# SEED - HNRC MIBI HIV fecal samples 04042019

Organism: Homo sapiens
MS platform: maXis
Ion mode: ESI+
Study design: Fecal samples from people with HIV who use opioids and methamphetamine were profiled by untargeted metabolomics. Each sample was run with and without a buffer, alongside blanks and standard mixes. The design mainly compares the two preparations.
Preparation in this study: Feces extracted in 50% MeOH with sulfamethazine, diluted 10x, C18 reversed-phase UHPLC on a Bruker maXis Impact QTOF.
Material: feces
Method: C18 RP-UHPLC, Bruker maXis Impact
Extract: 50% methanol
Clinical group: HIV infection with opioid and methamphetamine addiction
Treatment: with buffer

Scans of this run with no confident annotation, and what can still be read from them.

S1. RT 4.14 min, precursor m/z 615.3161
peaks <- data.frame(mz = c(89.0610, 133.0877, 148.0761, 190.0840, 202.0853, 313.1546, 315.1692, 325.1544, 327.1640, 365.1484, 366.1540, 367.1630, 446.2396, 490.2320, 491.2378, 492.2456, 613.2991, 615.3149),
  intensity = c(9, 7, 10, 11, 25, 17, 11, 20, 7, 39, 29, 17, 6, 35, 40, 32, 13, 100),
  label = c(NA, NA, "C9H10NO+", NA, NA, NA, NA, NA, NA, NA, NA, NA, NA, "C26H33N3NaO5+", NA, NA, NA, "C33H44N4NaO6+ (precursor)"))
Interpretation: Tentatively Urobilinogen, CCC1=C(C)C(Cc2[nH]c(Cc3[nH]c(CC4NC(=O)C(C)=C4CC)c(C)c3CCC(=O)O)c(CCC(=O)O)c2C)NC1=O (C33H44N4O6, [M+Na]+). Class: Tetrapyrroles and derivatives.
Ranked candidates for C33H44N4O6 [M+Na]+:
  Urobilinogen, CCC1=C(C)C(Cc2[nH]c(Cc3[nH]c(CC4NC(=O)C(C)=C4CC)c(C)c3CCC(=O)O)c(CCC(=O)O)c2C)NC1=O (0.60)
  CCC1=C(C)C(Cc2[nH]c(Cc3[nH]c(CC4NC(=O)C(CC)=C4C)c(C)c3CCC(=O)O)c(CCC(=O)O)c2C)NC1=O (0.05)
  something else (0.35)

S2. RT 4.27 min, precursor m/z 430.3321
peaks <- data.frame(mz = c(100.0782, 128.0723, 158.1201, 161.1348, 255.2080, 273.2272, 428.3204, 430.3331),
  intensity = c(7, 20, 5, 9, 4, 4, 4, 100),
  label = c(NA, "C6H10NO2+", "C8H16NO2+", "C12H17+", NA, NA, NA, "C27H44NO3+ (precursor)"))
Interpretation: The ion is C27H44NO3+. A better scan would help confirm this.

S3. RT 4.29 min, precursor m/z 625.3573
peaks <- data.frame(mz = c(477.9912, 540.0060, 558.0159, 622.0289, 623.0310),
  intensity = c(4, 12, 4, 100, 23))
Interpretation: Ion formula probably C34H49N4O7+. A better scan would help confirm this. Some main peaks are unassigned, so the spectrum may be mixed.
